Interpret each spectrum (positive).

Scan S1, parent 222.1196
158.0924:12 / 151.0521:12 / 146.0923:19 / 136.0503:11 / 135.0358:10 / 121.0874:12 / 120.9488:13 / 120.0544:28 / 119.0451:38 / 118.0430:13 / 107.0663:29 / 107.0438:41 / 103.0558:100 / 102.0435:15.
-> Formula: undetermined. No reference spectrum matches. Retention 1.3 min.

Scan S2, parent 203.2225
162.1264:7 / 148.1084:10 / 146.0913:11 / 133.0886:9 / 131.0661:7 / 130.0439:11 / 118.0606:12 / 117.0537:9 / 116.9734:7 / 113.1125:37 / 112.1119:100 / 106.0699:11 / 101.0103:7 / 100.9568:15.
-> Tentative composition C10H27N4+. Some main peaks are unassigned, so the spectrum may be mixed. Retention 1.3 min.

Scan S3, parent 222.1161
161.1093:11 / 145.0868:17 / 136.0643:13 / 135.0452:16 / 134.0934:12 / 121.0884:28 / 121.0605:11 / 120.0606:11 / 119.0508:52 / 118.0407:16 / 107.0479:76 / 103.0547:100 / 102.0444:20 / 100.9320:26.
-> Formula: undetermined. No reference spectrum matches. Retention 1.3 min.

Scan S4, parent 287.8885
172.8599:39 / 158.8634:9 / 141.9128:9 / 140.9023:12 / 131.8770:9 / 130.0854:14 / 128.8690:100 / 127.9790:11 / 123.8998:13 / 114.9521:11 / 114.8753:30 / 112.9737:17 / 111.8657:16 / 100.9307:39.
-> Reads as inorganic or metal-containing ion. Confidence 0.65. Retention 1.4 min.

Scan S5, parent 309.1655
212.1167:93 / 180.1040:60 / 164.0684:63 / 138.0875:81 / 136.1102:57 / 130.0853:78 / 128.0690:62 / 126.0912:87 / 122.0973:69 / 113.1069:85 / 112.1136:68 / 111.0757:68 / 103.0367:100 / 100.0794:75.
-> Fragments with one fitting formula: 126.0912 C7H12NO+, 113.1069 C6H13N2+. Formula: undetermined. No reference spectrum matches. Retention 1.5 min.

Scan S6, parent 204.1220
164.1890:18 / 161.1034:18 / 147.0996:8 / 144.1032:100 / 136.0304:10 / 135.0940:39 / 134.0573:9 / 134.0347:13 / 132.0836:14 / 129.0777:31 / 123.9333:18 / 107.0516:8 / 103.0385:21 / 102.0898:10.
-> Fragments with one fitting formula: 103.0385 C4H7O3+. Formula: undetermined. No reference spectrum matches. Retention 1.8 min.

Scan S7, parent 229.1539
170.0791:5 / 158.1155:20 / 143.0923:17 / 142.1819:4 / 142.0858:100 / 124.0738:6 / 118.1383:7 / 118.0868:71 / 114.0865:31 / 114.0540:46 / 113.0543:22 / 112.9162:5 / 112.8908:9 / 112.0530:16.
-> C11H21N2O3+; most likely C11H20N2O3 as [M+H]+. No structure assigned. Confidence 0.83. Retention 1.8 min.
Assigned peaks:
- 114.0540: C5H8NO2+ loss of C6H13NO
- 118.0868: C5H12NO2+ loss of C6H9NO
- 142.0858: C7H12NO2+ loss of C4H9NO

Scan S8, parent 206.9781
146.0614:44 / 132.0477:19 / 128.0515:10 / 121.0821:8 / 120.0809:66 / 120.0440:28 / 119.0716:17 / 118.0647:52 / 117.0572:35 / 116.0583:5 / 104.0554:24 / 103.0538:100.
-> Formula: undetermined. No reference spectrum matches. Retention 1.9 min.

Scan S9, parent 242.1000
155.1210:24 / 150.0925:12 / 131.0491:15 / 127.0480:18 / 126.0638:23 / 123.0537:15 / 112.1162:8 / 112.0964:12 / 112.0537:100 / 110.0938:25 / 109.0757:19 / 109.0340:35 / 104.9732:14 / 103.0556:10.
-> Fragments with one fitting formula: 109.0757 C6H9N2+. Formula: undetermined. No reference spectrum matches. Retention 1.9 min.

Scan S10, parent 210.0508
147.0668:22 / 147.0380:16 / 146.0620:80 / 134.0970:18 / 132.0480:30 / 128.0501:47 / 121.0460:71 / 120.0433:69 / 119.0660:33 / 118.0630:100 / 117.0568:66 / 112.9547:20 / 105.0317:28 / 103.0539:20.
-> Fragments with one fitting formula: 103.0539 C8H7+. Formula: undetermined. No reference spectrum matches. Retention 1.9 min.

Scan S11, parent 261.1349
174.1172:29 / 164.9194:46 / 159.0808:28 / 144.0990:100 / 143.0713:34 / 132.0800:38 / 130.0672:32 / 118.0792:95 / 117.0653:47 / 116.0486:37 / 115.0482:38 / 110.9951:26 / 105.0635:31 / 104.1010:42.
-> Fragments with one fitting formula: 132.0800 C9H10N+, 117.0653 C4H9N2O2+, 116.0486 C8H6N+. Formula: undetermined. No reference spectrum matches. Retention 2.0 min.

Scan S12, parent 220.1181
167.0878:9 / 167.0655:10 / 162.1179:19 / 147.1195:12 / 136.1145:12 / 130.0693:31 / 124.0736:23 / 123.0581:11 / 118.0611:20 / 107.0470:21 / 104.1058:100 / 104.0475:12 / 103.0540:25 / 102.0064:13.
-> Tentative composition C9H18NO5+. This scan alone may not settle the call. Retention 2.0 min.

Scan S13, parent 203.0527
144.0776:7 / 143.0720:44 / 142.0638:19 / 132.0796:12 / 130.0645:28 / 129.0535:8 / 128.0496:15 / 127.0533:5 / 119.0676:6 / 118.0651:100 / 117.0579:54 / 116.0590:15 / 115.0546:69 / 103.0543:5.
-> Fragments with one fitting formula: 132.0796 C9H10N+, 128.0496 C9H6N+, 127.0533 C10H7+, 115.0546 C9H7+, 103.0543 C8H7+. Formula: undetermined. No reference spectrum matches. Retention 2.1 min.

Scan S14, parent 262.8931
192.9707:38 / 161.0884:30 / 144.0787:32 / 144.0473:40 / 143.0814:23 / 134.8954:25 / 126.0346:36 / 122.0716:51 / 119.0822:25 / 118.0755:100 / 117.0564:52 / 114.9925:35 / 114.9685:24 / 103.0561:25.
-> Formula: undetermined. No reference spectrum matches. Retention 2.1 min.

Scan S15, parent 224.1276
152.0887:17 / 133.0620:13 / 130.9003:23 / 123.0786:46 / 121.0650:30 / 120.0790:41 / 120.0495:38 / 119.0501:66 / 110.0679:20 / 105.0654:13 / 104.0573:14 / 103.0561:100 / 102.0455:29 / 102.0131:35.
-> Composition C12H18NO3+; not identified further. Some main peaks are unassigned, so the spectrum may be mixed. Retention 2.1 min.

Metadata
Listed for the study as a whole: rat, mouse
Mass spectrometer: 6530 QTOF/MS
Preparation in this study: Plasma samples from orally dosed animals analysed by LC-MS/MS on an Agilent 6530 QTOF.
Sample: material: plasma
Data set: sildenafil oral dosing in vivo data at rat, mouse
